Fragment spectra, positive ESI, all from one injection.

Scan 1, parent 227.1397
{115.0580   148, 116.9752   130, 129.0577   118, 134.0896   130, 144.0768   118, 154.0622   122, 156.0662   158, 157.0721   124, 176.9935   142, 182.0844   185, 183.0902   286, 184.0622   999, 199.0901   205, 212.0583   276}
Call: No confident formula. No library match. Retention 178 s.

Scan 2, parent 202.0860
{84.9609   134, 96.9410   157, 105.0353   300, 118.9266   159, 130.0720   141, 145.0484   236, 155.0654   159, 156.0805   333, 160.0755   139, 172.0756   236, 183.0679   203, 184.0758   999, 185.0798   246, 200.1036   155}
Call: Neutral losses: H2O to 184.0758, CH2O to 172.0756, C2H2O to 160.0755, CH2O2 to 156.0805. Low-mass fragments fit 156.0805 C11H10N+. No confident formula. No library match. Retention 225 s.

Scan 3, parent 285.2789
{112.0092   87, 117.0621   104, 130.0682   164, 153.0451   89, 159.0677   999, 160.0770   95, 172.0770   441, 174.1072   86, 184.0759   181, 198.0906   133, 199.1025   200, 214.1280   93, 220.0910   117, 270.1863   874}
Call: Tentative composition C18H37O2+. Some main peaks are unassigned, so the spectrum may be mixed. Retention 317 s.

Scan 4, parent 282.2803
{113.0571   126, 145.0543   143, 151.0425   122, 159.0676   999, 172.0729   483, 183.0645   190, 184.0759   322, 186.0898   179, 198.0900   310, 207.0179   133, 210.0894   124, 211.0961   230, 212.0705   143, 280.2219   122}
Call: No confident formula. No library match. Retention 389 s.

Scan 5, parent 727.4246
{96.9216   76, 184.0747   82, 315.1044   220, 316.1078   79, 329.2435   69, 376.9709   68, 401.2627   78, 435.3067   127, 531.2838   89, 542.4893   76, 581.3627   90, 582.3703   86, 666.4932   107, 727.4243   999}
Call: Neutral losses: C6H10O4 to 581.3627. No confident formula. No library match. Retention 485 s.

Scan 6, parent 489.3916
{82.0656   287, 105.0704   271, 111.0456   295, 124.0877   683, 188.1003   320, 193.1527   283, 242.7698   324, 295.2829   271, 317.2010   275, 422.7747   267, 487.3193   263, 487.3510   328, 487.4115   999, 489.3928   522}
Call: Low-mass fragments fit 105.0704 C8H9+, 82.0656 C5H8N+. No confident formula. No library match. Retention 665 s.

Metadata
Organism or sample type: Pseudomonas aeruginosa
Acquired on: maXis
Treatment: bicarbonate
Strain: PAO1
Study: Bicarbonate and Pseudomonas 3D
